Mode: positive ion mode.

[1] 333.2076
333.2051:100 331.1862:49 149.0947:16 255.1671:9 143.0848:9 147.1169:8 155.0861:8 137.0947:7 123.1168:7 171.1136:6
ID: Ion formula probably C20H29O4+. This scan alone may not settle the call. Elutes at 293 s.

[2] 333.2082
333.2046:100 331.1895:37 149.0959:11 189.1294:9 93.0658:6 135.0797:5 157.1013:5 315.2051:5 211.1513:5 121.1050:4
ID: Ion formula probably C20H29O4+. This scan alone may not settle the call. Elutes at 295 s.

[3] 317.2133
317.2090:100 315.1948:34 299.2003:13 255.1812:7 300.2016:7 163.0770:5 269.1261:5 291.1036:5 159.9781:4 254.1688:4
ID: Ion formula probably C20H29O3+. This scan alone may not settle the call. Elutes at 346 s.

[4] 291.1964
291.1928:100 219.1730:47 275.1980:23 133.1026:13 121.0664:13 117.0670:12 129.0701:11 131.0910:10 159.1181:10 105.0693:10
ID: Ion formula probably C18H27O3+. (p = 0.85). Elutes at 372 s.
Peak formulas, by exact mass: 291.1928: precursor | 219.1730: C15H23O+ (loss of C3H4O2) | 159.1181: C12H15+ | 133.1026: C10H13+ | 129.0701: C10H9+ | 121.0664: C8H9O+ | 105.0693: C8H9+

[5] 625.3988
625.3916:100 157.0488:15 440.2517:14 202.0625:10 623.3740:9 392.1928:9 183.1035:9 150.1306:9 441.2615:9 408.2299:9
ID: Ion formula probably C32H58NaO10+. Another ion of the same compound would help confirm this. Elutes at 404 s.

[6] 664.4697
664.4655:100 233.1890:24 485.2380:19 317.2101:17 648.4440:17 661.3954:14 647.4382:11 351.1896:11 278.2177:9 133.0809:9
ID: Ion formula probably C34H66NO11+. This scan alone may not settle the call. (p = 0.63). Elutes at 409 s.
Peak formulas, by exact mass: 664.4655: precursor | 647.4382: C34H63O11+ (loss of NH3) | 317.2101: C20H29O3+ | 233.1890: C16H25O+

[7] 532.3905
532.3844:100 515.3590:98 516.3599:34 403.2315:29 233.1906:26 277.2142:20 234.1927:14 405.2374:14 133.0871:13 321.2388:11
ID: [M+NH4]+ of C28H50O8; best candidate, uncertain: CC(C)(C)CC(C)(C)c1ccc(OCCOCCOCCOCCOCCOCCOCCO)cc1. This scan alone may not settle the call. (p = 0.60). Elutes at 414 s.
Chance of each structure for C28H50O8 [M+NH4]+: 60% CC(C)(C)CC(C)(C)c1ccc(OCCOCCOCCOCCOCCOCCOCCO)cc1 | 3% CCCCCC(C)(C)c1ccc(OCCOCCOCCOCCOCCOCCOCCO)cc1 | 37% something else
Peak formulas, by exact mass: 532.3844: precursor | 515.3590: C28H51O8+ (loss of NH3) | 403.2315: C20H35O8+ | 277.2142: C18H29O2+ | 233.1906: C16H25O+

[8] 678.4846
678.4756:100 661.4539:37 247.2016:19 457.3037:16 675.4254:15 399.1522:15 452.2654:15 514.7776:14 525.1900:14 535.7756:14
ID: Ion formula probably C35H68NO11+. This scan alone may not settle the call. Elutes at 461 s.

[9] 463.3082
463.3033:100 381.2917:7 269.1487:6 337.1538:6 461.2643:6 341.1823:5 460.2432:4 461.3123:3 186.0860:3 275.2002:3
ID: Ion formula probably C27H43O6+. This scan alone may not settle the call. Elutes at 479 s.

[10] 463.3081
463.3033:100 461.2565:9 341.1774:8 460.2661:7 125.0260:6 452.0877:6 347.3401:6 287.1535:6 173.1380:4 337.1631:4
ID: Ion formula probably C27H43O6+. This scan alone may not settle the call. Elutes at 480 s.

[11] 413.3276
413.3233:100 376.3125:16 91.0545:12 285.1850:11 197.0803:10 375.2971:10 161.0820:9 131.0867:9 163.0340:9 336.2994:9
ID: Ion formula probably C22H46NaO5+. Another ion of the same compound would help confirm this. Elutes at 560 s.

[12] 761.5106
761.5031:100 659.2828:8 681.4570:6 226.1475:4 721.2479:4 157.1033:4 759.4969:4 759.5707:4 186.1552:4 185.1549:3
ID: Ion formula probably C42H75NaO8P+. Another ion of the same compound would help confirm this. Elutes at 598 s.

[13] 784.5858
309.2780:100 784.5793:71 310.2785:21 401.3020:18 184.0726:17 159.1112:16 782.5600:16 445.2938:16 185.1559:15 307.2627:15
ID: Tentatively the lipid PC 36:3 (C44H82NO8P, [M+H]+). (p = 0.58). Elutes at 602 s.
Peak formulas, by exact mass: 784.5793: precursor | 445.2938: C20H46O8P+ | 401.3020: C26H41O3+ | 309.2780: C20H37O2+ | 307.2627: C20H35O2+ | 184.0726: C5H15NO4P+

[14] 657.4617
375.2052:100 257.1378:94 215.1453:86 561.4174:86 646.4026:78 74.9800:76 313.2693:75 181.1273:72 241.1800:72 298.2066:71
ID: Ion formula probably C36H65O10+. This scan alone may not settle the call. Elutes at 605 s.

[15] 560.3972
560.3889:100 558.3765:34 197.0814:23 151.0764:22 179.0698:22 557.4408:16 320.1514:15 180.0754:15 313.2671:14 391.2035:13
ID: Ion formula probably C31H55NNaO6+. This scan alone may not settle the call. (p = 0.52). Elutes at 667 s.
Peak formulas, by exact mass: 560.3889: precursor | 197.0814: C10H13O4+ | 151.0764: C9H11O2+

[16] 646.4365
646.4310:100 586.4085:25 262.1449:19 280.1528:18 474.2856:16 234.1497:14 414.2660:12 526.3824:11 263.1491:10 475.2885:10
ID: Ion formula probably C35H61NNaO8+. This scan alone may not settle the call. (p = 0.68). Elutes at 675 s.
Peak formulas, by exact mass: 646.4310: precursor | 586.4085: C33H57NNaO6+ (loss of C2H4O2) | 526.3824: C31H53NNaO4+ | 474.2856: C25H41NNaO6+ | 414.2660: C23H37NNaO4+ | 263.1491: C12H23O6+ | 262.1449: C15H20NO3+ | 234.1497: C14H20NO2+

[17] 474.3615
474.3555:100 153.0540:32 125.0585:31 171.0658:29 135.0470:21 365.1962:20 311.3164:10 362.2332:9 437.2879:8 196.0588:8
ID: Ion formula probably C29H48NO4+. This scan alone may not settle the call. (p = 0.65). Elutes at 680 s.
Peak formulas, by exact mass: 474.3555: precursor | 362.2332: C21H32NO4+ | 196.0588: C9H10NO4+ | 171.0658: C8H11O4+ | 153.0540: C8H9O3+ | 125.0585: C7H9O2+

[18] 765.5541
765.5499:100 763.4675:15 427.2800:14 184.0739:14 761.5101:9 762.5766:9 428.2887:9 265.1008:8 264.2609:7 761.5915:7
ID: Ion formula probably C43H78N2O7P+. Elutes at 700 s.

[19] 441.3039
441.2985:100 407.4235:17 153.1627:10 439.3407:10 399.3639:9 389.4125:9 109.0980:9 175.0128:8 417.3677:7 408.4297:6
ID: Reads as siloxane background ion. This scan alone may not settle the call. (p = 0.87). Elutes at 704 s.

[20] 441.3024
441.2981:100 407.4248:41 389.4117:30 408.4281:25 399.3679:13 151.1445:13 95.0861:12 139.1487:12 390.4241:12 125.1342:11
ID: Ion formula probably C26H42NaO4+. Another ion of the same compound would help confirm this. Elutes at 704 s.

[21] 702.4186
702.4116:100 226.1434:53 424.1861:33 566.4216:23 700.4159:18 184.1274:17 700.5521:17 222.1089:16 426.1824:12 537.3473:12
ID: Ion formula probably C32H65NO13P+. (p = 0.56). Elutes at 705 s.
Peak formulas, by exact mass: 702.4116: precursor | 537.3473: C30H49O8+ | 226.1434: C12H20NO3+

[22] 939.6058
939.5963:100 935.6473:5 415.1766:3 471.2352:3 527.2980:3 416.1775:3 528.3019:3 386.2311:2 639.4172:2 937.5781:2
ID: C56H84NaO10+; most likely C56H84O10 as [M+Na]+. No structure assigned. This scan alone may not settle the call. (p = 0.75). Elutes at 713 s.
Chance of each structure for C56H84O10 [M+Na]+: 31% CC(C)(C)c1cc(CCC(=O)OCC(CO)(COC(=O)CCc2cc(C(C)(C)C)c(O)c(C(C)(C)C)c2)COC(=O)CCc2cc(C(C)(C)C)c(O)c(C(C)(C)C)c2)cc(C(C)(C)C)c1O | 5% COCC(COC(=O)CCc1cc(C(C)C)c(O)c(C(C)(C)C)c1)(COC(=O)CCc1cc(C(C)(C)C)c(O)c(C(C)(C)C)c1)COC(=O)CCc1cc(C(C)(C)C)c(O)c(C(C)(C)C)c1 | 64% something else

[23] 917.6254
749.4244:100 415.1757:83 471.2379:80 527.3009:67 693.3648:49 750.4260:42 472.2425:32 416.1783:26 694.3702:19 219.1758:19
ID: [M+H]+ of C56H84O10; best candidate, uncertain: CC(C)(C)c1cc(CCC(=O)OCC(CO)(COC(=O)CCc2cc(C(C)(C)C)c(O)c(C(C)(C)C)c2)COC(=O)CCc2cc(C(C)(C)C)c(O)c(C(C)(C)C)c2)cc(C(C)(C)C)c1O. (p = 0.57). Elutes at 713 s.
Chance of each structure for C56H84O10 [M+H]+: 57% CC(C)(C)c1cc(CCC(=O)OCC(CO)(COC(=O)CCc2cc(C(C)(C)C)c(O)c(C(C)(C)C)c2)COC(=O)CCc2cc(C(C)(C)C)c(O)c(C(C)(C)C)c2)cc(C(C)(C)C)c1O | 43% something else
Peak formulas, by exact mass: 749.4244: C44H61O10+ | 693.3648: C40H53O10+ | 527.3009: C31H43O7+ | 471.2379: C27H35O7+ | 415.1757: C23H27O7+ | 219.1758: C15H23O+

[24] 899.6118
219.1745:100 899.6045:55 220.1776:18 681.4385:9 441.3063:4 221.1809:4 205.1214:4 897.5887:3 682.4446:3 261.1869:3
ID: Ion formula probably C56H83O9+. (p = 0.67). Elutes at 715 s.
Chance of each structure for C56H84O10 [M+H-H2O]+: 32% CC(C)(C)c1cc(CCC(=O)OCC(CO)(COC(=O)CCc2cc(C(C)(C)C)c(O)c(C(C)(C)C)c2)COC(=O)CCc2cc(C(C)(C)C)c(O)c(C(C)(C)C)c2)cc(C(C)(C)C)c1O | 68% something else
Peak formulas, by exact mass: 899.6045: precursor | 681.4385: C41H61O8+ | 441.3063: C21H45O9+ | 219.1745: C15H23O+

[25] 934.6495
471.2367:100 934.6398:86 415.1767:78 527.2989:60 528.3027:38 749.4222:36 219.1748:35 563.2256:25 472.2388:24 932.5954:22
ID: Ion formula probably C56H88NO10+. Another ion of the same compound would help confirm this. (p = 0.73). Elutes at 716 s.
Peak formulas, by exact mass: 934.6398: precursor | 749.4222: C44H61O10+ | 527.2989: C31H43O7+ | 415.1767: C23H27O7+ | 219.1748: C15H23O+

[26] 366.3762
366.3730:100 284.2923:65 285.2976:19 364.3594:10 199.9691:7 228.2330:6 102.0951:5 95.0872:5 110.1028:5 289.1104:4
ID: Likely N-cyclohexyloctadecanamide, CCCCCCCCCCCCCCCCCC(=O)NC1CCCCC1 or a close isomer (C24H47NO, [M+H]+). (p = 0.75). Elutes at 726 s.
Chance of each structure for C24H47NO [M+H]+: 75% N-cyclohexyloctadecanamide, CCCCCCCCCCCCCCCCCC(=O)NC1CCCCC1 | 25% something else
Peak formulas, by exact mass: 366.3730: precursor | 284.2923: C18H38NO+ (loss of C6H10) | 228.2330: C14H30NO+ | 95.0872: C7H11+

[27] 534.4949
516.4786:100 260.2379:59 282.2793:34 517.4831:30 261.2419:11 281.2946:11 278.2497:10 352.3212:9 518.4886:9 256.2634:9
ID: Tentatively the lipid Cer 34:3;O2 (C34H63NO3, [M+H]+). (p = 0.57). Elutes at 772 s.
Peak formulas, by exact mass: 516.4786: C34H62NO2+ (loss of H2O) | 352.3212: C22H42NO2+ | 282.2793: C18H36NO+ | 278.2497: C18H32NO+ | 260.2379: C18H30N+ | 256.2634: C16H34NO+

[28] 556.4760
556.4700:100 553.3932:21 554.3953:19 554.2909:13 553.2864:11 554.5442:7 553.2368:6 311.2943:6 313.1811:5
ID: Ion formula C34H63NNaO3+; adduct and structure open. Another ion of the same compound would help confirm this. Elutes at 772 s.

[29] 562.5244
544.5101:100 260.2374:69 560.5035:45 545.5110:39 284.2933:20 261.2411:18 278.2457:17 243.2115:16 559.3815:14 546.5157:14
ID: Tentatively the lipid Cer 36:3;O2 (C36H67NO3, [M+H]+). (p = 0.60). Elutes at 824 s.
Peak formulas, by exact mass: 544.5101: C36H66NO2+ (loss of H2O) | 284.2933: C18H38NO+ | 278.2457: C18H32NO+ | 260.2374: C18H30N+ | 243.2115: C18H27+

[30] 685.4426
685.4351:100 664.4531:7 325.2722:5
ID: Ion formula probably C42H63NaO4P+. Another ion of the same compound would help confirm this. Elutes at 841 s.

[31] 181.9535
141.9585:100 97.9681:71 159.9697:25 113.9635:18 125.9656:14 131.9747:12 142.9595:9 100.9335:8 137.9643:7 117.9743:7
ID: Reads as inorganic or metal-containing ion. (p = 0.80). Elutes at 878 s.

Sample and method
Organism or sample type: Cyanobacteria
MS platform: maXis
Preparation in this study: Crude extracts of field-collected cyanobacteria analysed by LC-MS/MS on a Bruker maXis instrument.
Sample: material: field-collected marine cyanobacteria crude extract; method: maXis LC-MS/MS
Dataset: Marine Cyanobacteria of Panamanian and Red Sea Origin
